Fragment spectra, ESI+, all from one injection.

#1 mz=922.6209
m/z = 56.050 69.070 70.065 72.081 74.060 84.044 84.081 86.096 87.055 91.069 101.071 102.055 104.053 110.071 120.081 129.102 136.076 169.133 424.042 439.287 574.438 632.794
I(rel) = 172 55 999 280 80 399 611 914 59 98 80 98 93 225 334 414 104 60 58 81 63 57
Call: Small ions: 169.133 C9H17N2O+, 136.076 C8H10NO+, 129.102 C6H13N2O+, 120.081 C8H10N+, 110.071 C5H8N3+, 102.055 C4H8NO2+, 101.071 C4H9N2O+, 87.055 C3H7N2O+, 86.096 C5H12N+, 84.081 C5H10N+, 84.044 C4H6NO+, 74.060 C3H8NO+, 72.081 C4H10N+, 70.065 C4H8N+, 69.070 C5H9+, 56.050 C3H6N+. Commonly read as 120.081 (phenylalanine immonium), 110.071 (histidine immonium), 86.096 (leucine or isoleucine immonium), though other structures fit. No confident formula. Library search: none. RT 5.3 min.

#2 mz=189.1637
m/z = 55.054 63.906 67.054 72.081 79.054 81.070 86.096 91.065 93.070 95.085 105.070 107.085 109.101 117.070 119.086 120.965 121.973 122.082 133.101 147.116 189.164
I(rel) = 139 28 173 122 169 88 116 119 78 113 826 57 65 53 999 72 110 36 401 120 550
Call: Mass differences fit C3H6 to 147.116, C4H8 to 133.101. Small ions: 147.116 C11H15+, 133.101 C10H13+, 119.086 C9H11+, 117.070 C9H9+, 109.101 C8H13+, 107.085 C8H11+, 105.070 C8H9+, 95.085 C7H11+, 93.070 C7H9+, 81.070 C6H9+, 79.054 C6H7+, 67.054 C5H7+, 55.054 C4H7+. No confident formula. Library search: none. RT 5.3 min.

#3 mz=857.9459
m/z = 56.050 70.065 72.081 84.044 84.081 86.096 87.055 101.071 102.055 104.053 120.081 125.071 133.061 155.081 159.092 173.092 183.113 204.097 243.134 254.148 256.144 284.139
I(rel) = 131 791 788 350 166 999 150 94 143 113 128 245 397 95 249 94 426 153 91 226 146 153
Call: Small ions: 173.092 C7H13N2O3+, 159.092 C10H11N2+, 155.081 C7H11N2O2+, 125.071 C6H9N2O+, 120.081 C8H10N+, 102.055 C4H8NO2+, 101.071 C4H9N2O+, 87.055 C3H7N2O+, 86.096 C5H12N+, 84.081 C5H10N+, 84.044 C4H6NO+, 72.081 C4H10N+, 70.065 C4H8N+, 56.050 C3H6N+. Commonly read as 159.092 (tryptophan immonium), 86.096 (leucine or isoleucine immonium), 84.081 (lysine or pipecolate immonium), though other structures fit. No confident formula. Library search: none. RT 5.3 min.

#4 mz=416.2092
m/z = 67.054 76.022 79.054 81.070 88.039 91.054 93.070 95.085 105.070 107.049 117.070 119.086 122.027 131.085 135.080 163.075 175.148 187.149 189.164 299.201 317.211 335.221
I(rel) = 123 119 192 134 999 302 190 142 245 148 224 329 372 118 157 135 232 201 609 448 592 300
assignment = [C5H7+] [C2H6NS+] [C6H7+] [C6H9+] [C3H6NO2+] [C7H7+] [C7H9+] [C7H11+] [C8H9+] [C7H7O+] [C9H9+] [C9H11+] [C3H8NO2S+] [C10H11+] [C9H11O+] [C10H11O2+] [C13H19+] [C14H19+] [C14H21+] - [C20H29O3+ loss of H5NO3S] [C20H31O4+ loss of H3NO2S]
Call: Tentative composition C20H34NO6S+. RT 5.3 min.

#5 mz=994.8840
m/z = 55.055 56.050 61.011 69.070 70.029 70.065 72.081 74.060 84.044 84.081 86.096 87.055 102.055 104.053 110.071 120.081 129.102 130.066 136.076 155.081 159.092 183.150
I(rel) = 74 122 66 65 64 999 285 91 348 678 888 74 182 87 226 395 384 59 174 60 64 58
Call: Small ions: 159.092 C10H11N2+, 155.081 C7H11N2O2+, 136.076 C8H10NO+, 129.102 C6H13N2O+, 120.081 C8H10N+, 110.071 C5H8N3+, 102.055 C4H8NO2+, 87.055 C3H7N2O+, 86.096 C5H12N+, 84.081 C5H10N+, 84.044 C4H6NO+, 74.060 C3H8NO+, 72.081 C4H10N+, 70.065 C4H8N+, 70.029 C3H4NO+, 69.070 C5H9+, 56.050 C3H6N+, 55.055 C4H7+. Commonly read as 136.076 (tyrosine immonium), 120.081 (phenylalanine immonium), 110.071 (histidine immonium), though other structures fit. No confident formula. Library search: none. RT 5.3 min.

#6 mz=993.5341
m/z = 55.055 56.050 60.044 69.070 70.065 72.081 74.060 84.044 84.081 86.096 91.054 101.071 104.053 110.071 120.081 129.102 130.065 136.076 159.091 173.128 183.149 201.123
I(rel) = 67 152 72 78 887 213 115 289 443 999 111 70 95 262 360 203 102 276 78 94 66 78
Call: Small ions: 173.128 C8H17N2O2+, 159.091 C10H11N2+, 136.076 C8H10NO+, 130.065 C9H8N+, 129.102 C6H13N2O+, 120.081 C8H10N+, 110.071 C5H8N3+, 101.071 C4H9N2O+, 91.054 C7H7+, 86.096 C5H12N+, 84.081 C5H10N+, 84.044 C4H6NO+, 74.060 C3H8NO+, 72.081 C4H10N+, 70.065 C4H8N+, 69.070 C5H9+, 60.044 C2H6NO+, 56.050 C3H6N+, 55.055 C4H7+. Commonly read as 136.076 (tyrosine immonium), 120.081 (phenylalanine immonium), 110.071 (histidine immonium), though other structures fit. No confident formula. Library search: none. RT 5.4 min.

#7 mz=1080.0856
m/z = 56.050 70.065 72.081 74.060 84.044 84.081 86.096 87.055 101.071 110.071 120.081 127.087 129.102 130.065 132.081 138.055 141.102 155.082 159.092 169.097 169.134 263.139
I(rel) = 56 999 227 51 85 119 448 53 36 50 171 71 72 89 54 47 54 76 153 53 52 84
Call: Small ions: 169.134 C9H17N2O+, 169.097 C8H13N2O2+, 159.092 C10H11N2+, 155.082 C7H11N2O2+, 141.102 C7H13N2O+, 132.081 C9H10N+, 130.065 C9H8N+, 129.102 C6H13N2O+, 127.087 C6H11N2O+, 120.081 C8H10N+, 87.055 C3H7N2O+, 86.096 C5H12N+, 84.081 C5H10N+, 84.044 C4H6NO+, 74.060 C3H8NO+, 72.081 C4H10N+, 70.065 C4H8N+, 56.050 C3H6N+. Commonly read as 159.092 (tryptophan immonium), 120.081 (phenylalanine immonium), 86.096 (leucine or isoleucine immonium), though other structures fit. No confident formula. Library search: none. RT 5.4 min.

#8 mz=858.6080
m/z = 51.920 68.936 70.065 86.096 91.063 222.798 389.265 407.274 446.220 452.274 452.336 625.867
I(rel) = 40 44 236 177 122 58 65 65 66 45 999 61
assignment = - - [C4H8N+] [C5H12N+] - - - [C31H35+] - - [C26H46NO5+] -
Call: Tentative composition C50H84NO10+. Another ion of the same compound would help confirm this. RT 5.8 min.

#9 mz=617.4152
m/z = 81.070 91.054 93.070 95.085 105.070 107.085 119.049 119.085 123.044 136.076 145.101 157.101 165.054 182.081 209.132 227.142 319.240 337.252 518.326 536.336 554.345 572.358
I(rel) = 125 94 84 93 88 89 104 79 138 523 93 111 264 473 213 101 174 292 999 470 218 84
assignment = [C6H9+] [C7H7+] [C7H9+] [C7H11+] [C8H9+] [C8H11+] [C8H7O+] [C9H11+] [C7H7O2+] [C8H10NO+] [C11H13+] [C12H13+] [C9H9O3+] [C9H12NO3+] [C16H17+] [C16H19O+] - [C24H33O+] [C33H44NO4+ loss of C2H13NO3] [C33H46NO5+ loss of C2H11NO2] - [C33H50NO7+ loss of C2H7N]
Call: Tentative composition C35H57N2O7+. RT 5.9 min.

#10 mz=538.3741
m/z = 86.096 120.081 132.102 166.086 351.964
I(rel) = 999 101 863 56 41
assignment = [C5H12N+] [C8H10N+] [C6H14NO2+] [C9H12NO2+] -
Call: Tentative composition C30H52NO7+. This scan alone may not settle the call. RT 6.0 min.

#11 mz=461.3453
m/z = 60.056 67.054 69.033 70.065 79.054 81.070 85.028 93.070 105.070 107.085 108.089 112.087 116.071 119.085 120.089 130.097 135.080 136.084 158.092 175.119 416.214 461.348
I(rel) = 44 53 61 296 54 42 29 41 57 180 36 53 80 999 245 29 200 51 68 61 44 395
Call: Small ions: 158.092 C6H12N3O2+, 135.080 C9H11O+, 119.085 C9H11+, 116.071 C5H10NO2+, 112.087 C5H10N3+, 107.085 C8H11+, 105.070 C8H9+, 79.054 C6H7+, 70.065 C4H8N+, 69.033 C4H5O+, 67.054 C5H7+. Commonly read as 70.065 (proline immonium), though other structures fit. No confident formula. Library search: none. RT 6.7 min.

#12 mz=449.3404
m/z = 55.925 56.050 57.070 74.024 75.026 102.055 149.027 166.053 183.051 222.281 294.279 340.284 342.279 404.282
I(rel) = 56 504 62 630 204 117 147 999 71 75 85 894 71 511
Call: Mass differences fit C2H7N to 404.282. Small ions: 102.055 C4H8NO2+, 74.024 C2H4NO2+, 57.070 C4H9+, 56.050 C3H6N+. Tentative formulas, best first: C23H49N2O4S+ (score 0.11, explains 85%). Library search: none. RT 8.0 min.

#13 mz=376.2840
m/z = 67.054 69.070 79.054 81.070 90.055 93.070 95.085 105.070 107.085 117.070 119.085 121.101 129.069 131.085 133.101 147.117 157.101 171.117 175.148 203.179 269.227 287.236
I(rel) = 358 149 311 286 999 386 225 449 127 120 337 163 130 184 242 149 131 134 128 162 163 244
assignment = [C5H7+] [C5H9+] [C6H7+] [C6H9+] [C3H8NO2+] [C7H9+] [C7H11+] [C8H9+] [C8H11+] [C9H9+] [C9H11+] [C9H13+] [C10H9+] [C10H11+] [C10H13+] [C11H15+] [C12H13+] [C13H15+] [C13H19+] [C15H23+] [C20H29+] [C20H31O+ loss of C3H7NO2]
Call: Tentatively the lipid FA 20:4 amide of alanine (C23H37NO3, [M+H]+). RT 8.2 min.

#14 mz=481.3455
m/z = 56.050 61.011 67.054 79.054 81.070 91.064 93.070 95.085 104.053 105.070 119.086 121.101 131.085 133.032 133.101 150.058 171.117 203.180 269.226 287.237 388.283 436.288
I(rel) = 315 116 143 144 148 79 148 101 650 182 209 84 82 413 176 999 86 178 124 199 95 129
assignment = [C3H6N+] [C2H5S+] [C5H7+] [C6H7+] [C6H9+] - [C7H9+] [C7H11+] [C4H10NS+] [C8H9+] [C9H11+] [C9H13+] [C10H11+] [C5H9O2S+] [C10H13+] [C5H12NO2S+] [C13H15+] [C15H23+] [C20H29+] [C20H31O+] [C24H38NO3+ loss of C3H11NS] [C25H42NO3S+ loss of C2H7N]
Call: C27H49N2O3S+; most likely C27H45NO3S as [M+NH4]+. No structure assigned. RT 8.4 min.

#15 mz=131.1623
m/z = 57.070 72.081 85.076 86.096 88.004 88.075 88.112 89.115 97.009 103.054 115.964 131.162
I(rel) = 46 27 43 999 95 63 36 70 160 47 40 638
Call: Tentative composition C8H20N+. What was isolated is the M+1 isotope of that ion. RT 8.9 min.

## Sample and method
Organism: Mus musculus
Mass spectrometer: Q Exactive
Sample metadata: genotype: Baat knockout; extract: 70% methanol; material: duodenum
Data set: BAAT knockout mouse metabolome
Keywords: Mouse, bile acid, BAAT
